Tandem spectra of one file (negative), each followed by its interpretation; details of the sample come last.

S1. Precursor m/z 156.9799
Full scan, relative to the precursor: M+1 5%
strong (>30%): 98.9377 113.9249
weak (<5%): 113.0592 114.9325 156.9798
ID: Reads as inorganic or metal-containing ion. (p = 0.80). It comes off at 12.6 min. CE 21.5.

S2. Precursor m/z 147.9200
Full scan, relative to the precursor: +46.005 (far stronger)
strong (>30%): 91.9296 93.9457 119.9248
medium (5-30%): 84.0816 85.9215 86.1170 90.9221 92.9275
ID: Reads as inorganic or metal-containing ion. (p = 0.80). It comes off at 12.6 min. CE 21.5.

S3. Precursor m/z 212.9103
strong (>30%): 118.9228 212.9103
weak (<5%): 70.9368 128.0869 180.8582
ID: Reads as inorganic or metal-containing ion. (p = 0.80). It comes off at 12.6 min. CE 21.5.

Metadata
Sample origin: Solanum lycopersicum
Acquired on: Thermo Q Exactive Plus Orbitrap
Extract: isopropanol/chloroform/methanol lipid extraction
Treatment: control (no waterlogging)
Material: roots
Strain: Moneymaker
Method: C30 reversed phase, negative mode
Sample: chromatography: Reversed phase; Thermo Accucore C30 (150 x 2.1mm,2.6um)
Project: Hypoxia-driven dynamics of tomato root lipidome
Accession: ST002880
